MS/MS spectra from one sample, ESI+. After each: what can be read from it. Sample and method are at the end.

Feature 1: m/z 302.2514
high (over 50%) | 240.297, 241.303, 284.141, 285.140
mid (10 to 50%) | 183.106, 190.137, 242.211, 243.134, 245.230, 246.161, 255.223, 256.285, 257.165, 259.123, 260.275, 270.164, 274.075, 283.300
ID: Best ion formula, uncertain: C20H32NO+. Another ion of the same compound would help confirm this. RT = 873 s

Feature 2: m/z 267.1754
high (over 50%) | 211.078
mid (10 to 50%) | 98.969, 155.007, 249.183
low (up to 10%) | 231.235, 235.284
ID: Best ion formula, uncertain: C12H28O4P+. A better scan would help confirm this. Some main peaks are unassigned, so the spectrum may be mixed. RT = 767 s

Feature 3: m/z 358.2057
high (over 50%) | 91.055 [C7H7+], 149.025 [C8H5O3+]
mid (10 to 50%) | 109.913, 146.820, 161.098 [C11H13O+], 191.108 [C12H15O2+], 213.886, 299.115, 343.107
ID: Best ion formula, uncertain: C21H28NO4+. Class: Benzene and substituted derivatives. Confidence 0.71. RT = 887 s

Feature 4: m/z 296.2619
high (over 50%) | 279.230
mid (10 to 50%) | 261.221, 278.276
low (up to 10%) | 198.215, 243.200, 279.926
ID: The ion is C18H34NO2+. A better scan would help confirm this. RT = 864 s

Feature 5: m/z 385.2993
high (over 50%) | 259.193 [C14H27O4+]
mid (10 to 50%) | 177.166 [C13H21+], 195.176 [C13H23O+], 241.182 [C14H25O3+], 295.230 [C18H31O3+ (C4H10O2 lost)], 313.241 [C18H33O4+ (C4H8O lost)]
low (up to 10%) | 95.087, 109.102, 121.103, 187.150 [C14H19+], 213.187, 223.172 [C14H23O2+], 277.219, 367.288 [C22H39O4+ (H2O lost)], 385.299 [precursor]
ID: Best ion formula, uncertain: C22H41O5+. Confidence 0.64. RT = 897 s.
Structure candidates for C22H40O5 [M+H]+, most likely first: 0.13 O=C1CCCCCCCCCCCCC(=O)OCCCCOCCCCO1 (in silico); 0.87 none of these

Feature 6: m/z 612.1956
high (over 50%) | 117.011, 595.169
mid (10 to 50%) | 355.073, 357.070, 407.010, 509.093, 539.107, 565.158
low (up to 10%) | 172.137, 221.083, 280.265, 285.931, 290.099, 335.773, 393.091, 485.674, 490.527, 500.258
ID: Losses from the precursor: NH3 to 595.169. Candidate ion formulas, none certain: C22H34N3O17+ 0.31. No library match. RT = 836 s

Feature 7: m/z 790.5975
high (over 50%) | 773.565 [C39H81O14+ (NH3 lost)]
mid (10 to 50%) | 233.092, 291.119
low (up to 10%) | 175.082, 349.252, 407.359, 465.332, 523.415, 715.581, 774.346
ID: Likely CC(O)COC(C)COC(C)COC(C)COC(C)COC(C)COC(C)COC(C)COC(C)COC(C)COC(C)COC(C)COC(C)CO (C39H80O14, [M+NH4]+). Class: Organooxygen compounds. A better scan would help confirm this. Confidence 0.71. RT = 854 s.
Structure candidates for C39H80O14 [M+NH4]+, most likely first: 0.71 CC(O)COC(C)COC(C)COC(C)COC(C)COC(C)COC(C)COC(C)COC(C)COC(C)COC(C)COC(C)COC(C)CO; 0.29 none of these

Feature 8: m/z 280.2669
high (over 50%) | 245.229 [C18H29+ (H2O + NH3 lost)], 263.240 [C18H31O+ (NH3 lost)], 280.267 [precursor]
mid (10 to 50%) | 95.087 [C7H11+], 109.102 [C8H13+], 123.118 [C9H15+]
low (up to 10%) | 97.102 [C7H13+], 114.093 [C6H12NO+], 121.102 [C9H13+], 128.108 [C7H14NO+], 133.103 [C10H13+], 135.118 [C10H15+], 137.134 [C10H17+], 147.118 [C11H15+], 149.134 [C11H17+], 163.150 [C12H19+], 165.165 [C12H21+], 179.181 [C13H23+]
ID: A weak lead: FA 18:2 amide, C18H33NO, [M+H]+. Confidence 0.56. RT = 848 s

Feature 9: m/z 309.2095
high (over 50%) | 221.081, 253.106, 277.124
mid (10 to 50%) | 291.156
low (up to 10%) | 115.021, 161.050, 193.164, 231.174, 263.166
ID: The ion is C18H29O4+. A better scan would help confirm this. Some main peaks are unassigned, so the spectrum may be mixed. RT = 708 s

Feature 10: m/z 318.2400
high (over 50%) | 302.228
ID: Best ion formula, uncertain: C18H33NNaO2+. Another ion of the same compound would help confirm this. Confidence 0.79. RT = 882 s

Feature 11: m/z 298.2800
high (over 50%) | 98.976, 263.240 [C18H31O+ (H2O + NH3 lost)]
mid (10 to 50%) | 95.086 [C7H11+], 97.102 [C7H13+], 109.102 [C8H13+], 116.987, 121.102 [C9H13+], 123.118 [C9H15+], 135.118 [C10H15+], 137.133 [C10H17+], 151.149 [C11H19+], 156.140 [C9H18NO+], 222.101, 244.201, 245.229 [C18H29+ (2 H2O + NH3 lost)], 256.161, 280.266 [C18H34NO+ (H2O lost)], 281.241
ID: Best ion formula, uncertain: C18H36NO2+. Confidence 0.70. RT = 711 s

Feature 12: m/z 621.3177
high (over 50%) | 565.293 [C30H47O6P2+ (C3H4O lost)]
mid (10 to 50%) | 271.199, 335.156, 433.170 [C23H31O4P2+], 509.188 [C25H35O7P2+], 621.324 [precursor]
low (up to 10%) | 215.143 [C15H19O+], 241.183 [C14H25O3+], 279.161 [C16H23O4+], 453.087
ID: Likely formula C33H50O7P2 ([M+H]+, ion C33H51O7P2+). Class: Benzene and substituted derivatives. A better scan would help confirm this. Confidence 0.89. RT = 716 s.
Structure candidates for C33H50O7P2 [M+H]+, most likely first: 0.29 CC(C)(C)c1ccc(OP2OCC3(CO2)COP(=O)(Oc2ccc(C(C)(C)C)cc2C(C)(C)C)OC3)c(C(C)(C)C)c1; 0.03 CC(C)(C)c1ccc(OP2(=O)OCC3(CO2)COP(=O)(c2ccc(C(C)(C)C)cc2C(C)(C)C)OC3)c(C(C)(C)C)c1 (in silico); 0.68 none of these

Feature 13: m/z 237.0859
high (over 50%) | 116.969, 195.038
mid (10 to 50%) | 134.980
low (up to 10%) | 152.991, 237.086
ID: Likely calcium adduct ion: CaC8H21O3S+. Confidence 0.93. RT = 803 s

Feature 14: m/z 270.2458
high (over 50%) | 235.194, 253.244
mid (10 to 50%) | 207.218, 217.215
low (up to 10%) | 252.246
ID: Best ion formula, uncertain: C16H32NO2+. Confidence 0.51. RT = 725 s

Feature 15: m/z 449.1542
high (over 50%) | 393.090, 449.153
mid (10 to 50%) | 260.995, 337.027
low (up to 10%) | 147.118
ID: Losses from the precursor: C4H8 to 393.090. Candidate ion formulas, none certain: C20H25N4O6S+ 0.08. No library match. RT = 844 s

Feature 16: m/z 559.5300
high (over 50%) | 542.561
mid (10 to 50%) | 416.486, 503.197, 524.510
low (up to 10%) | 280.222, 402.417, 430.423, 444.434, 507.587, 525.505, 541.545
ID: Best ion formula, uncertain: C36H67N2O2+. A better scan would help confirm this. Some main peaks are unassigned, so the spectrum may be mixed. RT = 841 s

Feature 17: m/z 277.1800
high (over 50%) | 277.183 [precursor]
mid (10 to 50%) | 235.172 [C15H23O2+ (C2H2O lost)]
low (up to 10%) | 119.087 [C9H11+], 121.103, 147.082 [C10H11O+], 149.134 [C11H17+], 159.082 [C11H11O+], 159.119 [C12H15+], 161.098 [C11H13O+], 173.134 [C13H17+], 177.093 [C11H13O2+], 183.119 [C14H15+ (C3H10O3 lost)], 201.130 [C14H17O+ (C3H8O2 lost)], 203.109 [C13H15O2+ (C4H10O lost)], 217.161 [C15H21O+ (C2H4O2 lost)], 221.120 [C13H17O3+ (C4H8 lost)], 259.172 [C17H23O2+ (H2O lost)], 259.208
ID: Best ion formula, uncertain: C17H25O3+. Confidence 0.80. RT = 830 s

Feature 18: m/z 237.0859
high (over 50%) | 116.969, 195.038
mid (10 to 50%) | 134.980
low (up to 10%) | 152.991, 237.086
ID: Likely calcium adduct ion: CaC8H21O3S+. Confidence 0.93. RT = 864 s

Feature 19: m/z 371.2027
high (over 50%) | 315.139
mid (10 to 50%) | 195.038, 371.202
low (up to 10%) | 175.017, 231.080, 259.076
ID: Losses from the precursor: C4H8 to 315.139. Candidate ion formulas, none certain: C18H31N2O4S+ 0.20; C19H32O5P+ 0.16. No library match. RT = 757 s

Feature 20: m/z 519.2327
high (over 50%) | 395.105 [C15H25O8P2+], 451.169 [C19H33O8P2+ (C5H8 lost)]
mid (10 to 50%) | 165.033 [C5H10O4P+]
low (up to 10%) | 339.042 [C11H17O8P2+], 519.231 [precursor]
ID: Best ion formula, uncertain: C24H41O8P2+. Confidence 0.56. RT = 710 s.
Structure candidates for C24H40O8P2 [M+H]+, most likely first: 0.15 CC1(C)COP(=O)(Oc2cc(C(C)(C)C)c(OP3(=O)OCC(C)(C)CO3)cc2C(C)(C)C)OC1 (in silico); 0.85 none of these

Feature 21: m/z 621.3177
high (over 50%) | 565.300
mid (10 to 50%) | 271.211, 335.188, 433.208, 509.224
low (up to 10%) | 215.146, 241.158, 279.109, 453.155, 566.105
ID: The ion is C33H51O7P2+. A better scan would help confirm this. RT = 782 s

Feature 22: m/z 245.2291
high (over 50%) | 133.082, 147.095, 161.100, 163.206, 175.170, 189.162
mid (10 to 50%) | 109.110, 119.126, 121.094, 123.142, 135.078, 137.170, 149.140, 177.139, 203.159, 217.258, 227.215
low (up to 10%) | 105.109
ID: The ion is C18H29+. A better scan would help confirm this. Some main peaks are unassigned, so the spectrum may be mixed. RT = 918 s

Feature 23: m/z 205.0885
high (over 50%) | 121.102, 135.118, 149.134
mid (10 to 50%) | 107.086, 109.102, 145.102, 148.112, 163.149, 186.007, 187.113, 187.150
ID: The ion is C12H13O3+. A better scan would help confirm this. RT = 890 s

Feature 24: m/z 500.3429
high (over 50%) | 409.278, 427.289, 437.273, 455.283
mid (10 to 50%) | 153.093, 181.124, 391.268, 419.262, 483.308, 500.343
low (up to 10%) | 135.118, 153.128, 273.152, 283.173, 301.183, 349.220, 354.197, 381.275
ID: Losses from the precursor: C2H7N to 455.283, C3H9NO2 to 409.278. Candidate ion formulas, none certain: C30H46NO5+ 0.44. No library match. RT = 717 s

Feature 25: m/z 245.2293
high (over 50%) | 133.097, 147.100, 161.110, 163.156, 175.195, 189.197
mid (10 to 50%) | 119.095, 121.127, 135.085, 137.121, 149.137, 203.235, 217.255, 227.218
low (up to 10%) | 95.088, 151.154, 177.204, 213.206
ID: Best ion formula, uncertain: C18H29+. A better scan would help confirm this. Some main peaks are unassigned, so the spectrum may be mixed. RT = 787 s

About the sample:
Source: Mus musculus
Mass spectrometer: LTQ Orbitrap Velos
Study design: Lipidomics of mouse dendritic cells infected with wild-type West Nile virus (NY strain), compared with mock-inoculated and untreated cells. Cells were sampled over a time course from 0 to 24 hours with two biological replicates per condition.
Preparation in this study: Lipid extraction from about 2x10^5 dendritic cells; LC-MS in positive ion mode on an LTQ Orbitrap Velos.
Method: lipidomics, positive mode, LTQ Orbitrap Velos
Time: 8 h
Treatment: mock inoculum
Material: dendritic cells
Project: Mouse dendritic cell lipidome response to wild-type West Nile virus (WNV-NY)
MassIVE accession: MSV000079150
